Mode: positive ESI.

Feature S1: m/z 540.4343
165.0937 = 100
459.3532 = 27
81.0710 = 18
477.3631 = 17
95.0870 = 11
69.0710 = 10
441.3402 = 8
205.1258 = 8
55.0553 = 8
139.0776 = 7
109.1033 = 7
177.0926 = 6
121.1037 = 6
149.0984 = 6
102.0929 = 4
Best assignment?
Fragments with one fitting formula: 81.0710 C6H9+, 69.0710 C5H9+, 55.0553 C4H7+. Formula: undetermined. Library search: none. It comes off at 7.6 min.

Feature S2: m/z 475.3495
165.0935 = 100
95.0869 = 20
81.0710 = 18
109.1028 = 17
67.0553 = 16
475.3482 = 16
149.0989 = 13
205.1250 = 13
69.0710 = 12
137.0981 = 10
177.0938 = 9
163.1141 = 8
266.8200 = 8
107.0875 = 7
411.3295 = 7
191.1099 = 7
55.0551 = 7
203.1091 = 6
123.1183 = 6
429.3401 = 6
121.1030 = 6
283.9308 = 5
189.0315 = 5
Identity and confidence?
Fragments with one fitting formula: 81.0710 C6H9+, 69.0710 C5H9+, 67.0553 C5H7+, 55.0551 C4H7+. Formula: undetermined. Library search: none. It comes off at 8.1 min.

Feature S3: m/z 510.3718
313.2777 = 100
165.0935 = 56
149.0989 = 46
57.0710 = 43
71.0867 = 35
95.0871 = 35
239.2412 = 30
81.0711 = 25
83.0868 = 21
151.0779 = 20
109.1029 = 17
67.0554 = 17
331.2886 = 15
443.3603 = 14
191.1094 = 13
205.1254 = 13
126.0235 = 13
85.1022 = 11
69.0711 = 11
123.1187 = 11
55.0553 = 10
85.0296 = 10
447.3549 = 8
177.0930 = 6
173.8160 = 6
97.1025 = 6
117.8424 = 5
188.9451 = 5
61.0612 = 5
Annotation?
Fragments with one fitting formula: 85.1022 C6H13+, 85.0296 C4H5O2+, 83.0868 C6H11+, 81.0711 C6H9+, 71.0867 C5H11+, 69.0711 C5H9+, 67.0554 C5H7+, 57.0710 C4H9+, 55.0553 C4H7+. Formula: undetermined. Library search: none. It comes off at 8.1 min.

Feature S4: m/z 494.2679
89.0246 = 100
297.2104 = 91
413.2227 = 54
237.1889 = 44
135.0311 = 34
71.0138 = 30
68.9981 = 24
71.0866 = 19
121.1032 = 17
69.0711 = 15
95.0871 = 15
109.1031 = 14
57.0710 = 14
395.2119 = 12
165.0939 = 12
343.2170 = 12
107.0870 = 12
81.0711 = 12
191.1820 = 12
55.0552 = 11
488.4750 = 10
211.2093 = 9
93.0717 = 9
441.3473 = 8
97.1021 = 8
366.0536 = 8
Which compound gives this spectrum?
Fragments with one fitting formula: 97.1021 C7H13+, 81.0711 C6H9+, 71.0866 C5H11+, 71.0138 C3H3O2+, 69.0711 C5H9+, 57.0710 C4H9+, 55.0552 C4H7+. Formula: undetermined. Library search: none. It comes off at 7.0 min.

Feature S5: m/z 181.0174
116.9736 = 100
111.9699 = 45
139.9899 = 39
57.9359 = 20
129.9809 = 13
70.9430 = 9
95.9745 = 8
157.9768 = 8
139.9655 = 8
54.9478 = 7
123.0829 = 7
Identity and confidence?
Reads as inorganic or metal-containing ion. Estimated probability 0.80. It comes off at 8.3 min.

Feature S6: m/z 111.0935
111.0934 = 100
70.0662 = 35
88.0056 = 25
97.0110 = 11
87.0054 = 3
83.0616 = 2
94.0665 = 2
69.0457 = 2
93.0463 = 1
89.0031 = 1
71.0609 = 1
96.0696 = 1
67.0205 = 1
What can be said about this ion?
Fragments with one fitting formula: 83.0616 C4H7N2+, 70.0662 C4H8N+. Commonly read as 70.0662 (proline immonium), though other structures fit. Formula: undetermined. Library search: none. It comes off at 7.9 min.

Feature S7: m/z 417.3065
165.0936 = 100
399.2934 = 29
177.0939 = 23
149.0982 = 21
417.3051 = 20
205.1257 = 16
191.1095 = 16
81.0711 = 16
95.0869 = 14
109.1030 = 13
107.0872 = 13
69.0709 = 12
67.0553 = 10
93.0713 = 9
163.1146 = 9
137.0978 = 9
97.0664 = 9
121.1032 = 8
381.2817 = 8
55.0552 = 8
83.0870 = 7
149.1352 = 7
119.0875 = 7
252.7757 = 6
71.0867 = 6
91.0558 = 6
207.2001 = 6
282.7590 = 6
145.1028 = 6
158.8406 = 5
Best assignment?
Losses from the precursor: H2O to 399.2934. Fragments with one fitting formula: 81.0711 C6H9+, 71.0867 C5H11+, 69.0709 C5H9+, 67.0553 C5H7+, 55.0552 C4H7+. Formula: undetermined. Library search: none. It comes off at 7.9 min.

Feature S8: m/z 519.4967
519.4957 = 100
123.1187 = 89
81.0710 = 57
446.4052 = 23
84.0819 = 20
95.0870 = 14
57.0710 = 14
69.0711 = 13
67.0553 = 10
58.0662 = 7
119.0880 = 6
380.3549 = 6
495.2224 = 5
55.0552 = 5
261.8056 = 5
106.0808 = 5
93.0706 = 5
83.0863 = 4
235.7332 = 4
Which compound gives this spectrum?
Fragments with one fitting formula: 93.0706 C7H9+, 84.0819 C5H10N+, 81.0710 C6H9+, 69.0711 C5H9+, 67.0553 C5H7+, 58.0662 C3H8N+, 57.0710 C4H9+, 55.0552 C4H7+. Commonly read as 84.0819 (lysine or pipecolate immonium), though other structures fit. Formula: undetermined. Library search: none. It comes off at 8.2 min.

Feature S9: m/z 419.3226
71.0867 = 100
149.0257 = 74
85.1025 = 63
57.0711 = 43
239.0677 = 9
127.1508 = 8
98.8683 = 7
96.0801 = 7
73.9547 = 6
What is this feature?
Fragments with one fitting formula: 71.0867 C5H11+, 57.0711 C4H9+. Formula: undetermined. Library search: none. It comes off at 8.1 min.

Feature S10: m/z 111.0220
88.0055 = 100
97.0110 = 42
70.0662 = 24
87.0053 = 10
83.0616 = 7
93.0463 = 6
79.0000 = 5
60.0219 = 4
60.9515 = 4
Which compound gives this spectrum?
Formula: undetermined. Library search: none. It comes off at 7.7 min.

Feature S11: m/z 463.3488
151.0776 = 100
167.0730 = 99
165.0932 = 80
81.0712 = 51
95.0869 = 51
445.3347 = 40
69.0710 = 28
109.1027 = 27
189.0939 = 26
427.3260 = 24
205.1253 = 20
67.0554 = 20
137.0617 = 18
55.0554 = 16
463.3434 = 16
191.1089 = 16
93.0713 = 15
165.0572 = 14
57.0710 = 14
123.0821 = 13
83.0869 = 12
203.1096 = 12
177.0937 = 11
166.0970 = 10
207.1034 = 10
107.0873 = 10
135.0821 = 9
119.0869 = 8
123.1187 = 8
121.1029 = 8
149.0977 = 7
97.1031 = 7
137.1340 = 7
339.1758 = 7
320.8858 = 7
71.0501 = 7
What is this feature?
Losses from the precursor: 2 H2O to 427.3260. Fragments with one fitting formula: 71.0501 C4H7O+, 69.0710 C5H9+, 67.0554 C5H7+, 57.0710 C4H9+, 55.0554 C4H7+. Formula: undetermined. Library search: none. It comes off at 8.2 min.

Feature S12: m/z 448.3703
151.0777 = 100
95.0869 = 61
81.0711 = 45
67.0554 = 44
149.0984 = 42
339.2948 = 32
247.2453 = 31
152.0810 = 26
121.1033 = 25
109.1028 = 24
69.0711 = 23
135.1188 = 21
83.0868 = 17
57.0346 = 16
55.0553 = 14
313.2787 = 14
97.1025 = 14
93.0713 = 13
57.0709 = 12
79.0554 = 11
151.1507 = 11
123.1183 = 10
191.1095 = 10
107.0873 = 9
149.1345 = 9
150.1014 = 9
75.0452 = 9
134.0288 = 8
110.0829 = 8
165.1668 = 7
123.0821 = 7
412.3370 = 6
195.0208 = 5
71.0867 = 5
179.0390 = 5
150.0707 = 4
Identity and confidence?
Fragments with one fitting formula: 83.0868 C6H11+, 79.0554 C6H7+, 75.0452 C3H7O2+, 71.0867 C5H11+, 69.0711 C5H9+, 67.0554 C5H7+, 57.0709 C4H9+, 57.0346 C3H5O+, 55.0553 C4H7+. Formula: undetermined. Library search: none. It comes off at 7.9 min.

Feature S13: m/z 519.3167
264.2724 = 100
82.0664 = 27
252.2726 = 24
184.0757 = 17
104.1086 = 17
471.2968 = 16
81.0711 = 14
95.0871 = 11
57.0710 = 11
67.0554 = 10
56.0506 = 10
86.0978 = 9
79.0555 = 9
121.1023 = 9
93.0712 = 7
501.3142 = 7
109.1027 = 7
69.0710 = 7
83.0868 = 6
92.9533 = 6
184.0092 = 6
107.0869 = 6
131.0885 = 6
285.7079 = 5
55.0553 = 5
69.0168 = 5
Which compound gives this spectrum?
Fragments with one fitting formula: 121.1023 C9H13+, 83.0868 C6H11+, 82.0664 C5H8N+, 81.0711 C6H9+, 69.0710 C5H9+, 67.0554 C5H7+, 57.0710 C4H9+, 56.0506 C3H6N+. Formula: undetermined. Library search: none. It comes off at 7.1 min.

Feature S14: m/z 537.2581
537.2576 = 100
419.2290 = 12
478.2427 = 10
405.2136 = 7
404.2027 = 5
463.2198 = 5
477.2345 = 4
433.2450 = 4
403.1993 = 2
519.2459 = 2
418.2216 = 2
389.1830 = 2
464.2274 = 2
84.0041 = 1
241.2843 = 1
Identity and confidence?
Losses from the precursor: H2O to 519.2459, C2H4O2 to 477.2345, C5H8O4 to 405.2136. Candidate ion formulas, none certain: C24H41O13+ (score 0.44, explains 93%). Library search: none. It comes off at 8.0 min.

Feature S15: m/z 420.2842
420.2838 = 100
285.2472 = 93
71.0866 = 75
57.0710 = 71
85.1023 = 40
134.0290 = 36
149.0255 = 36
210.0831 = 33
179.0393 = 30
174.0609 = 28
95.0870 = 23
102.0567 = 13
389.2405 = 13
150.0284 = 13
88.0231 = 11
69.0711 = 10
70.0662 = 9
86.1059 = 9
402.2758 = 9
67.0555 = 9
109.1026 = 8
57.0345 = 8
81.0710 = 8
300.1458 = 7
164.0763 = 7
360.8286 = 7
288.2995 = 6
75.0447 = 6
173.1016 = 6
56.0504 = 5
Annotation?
Losses from the precursor: CH5N to 389.2405. Fragments with one fitting formula: 85.1023 C6H13+, 81.0710 C6H9+, 75.0447 C3H7O2+, 71.0866 C5H11+, 70.0662 C4H8N+, 69.0711 C5H9+, 57.0710 C4H9+, 57.0345 C3H5O+, 56.0504 C3H6N+. Formula: undetermined. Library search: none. It comes off at 7.3 min.

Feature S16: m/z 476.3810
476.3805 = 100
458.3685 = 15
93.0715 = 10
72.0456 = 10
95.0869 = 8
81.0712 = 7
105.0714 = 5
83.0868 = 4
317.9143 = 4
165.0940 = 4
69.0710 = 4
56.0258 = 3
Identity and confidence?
Losses from the precursor: H2O to 458.3685. Fragments with one fitting formula: 83.0868 C6H11+, 69.0710 C5H9+. Formula: undetermined. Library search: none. It comes off at 7.1 min.

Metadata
Organism or sample type: Mus musculus
MS platform: Q Exactive
Project: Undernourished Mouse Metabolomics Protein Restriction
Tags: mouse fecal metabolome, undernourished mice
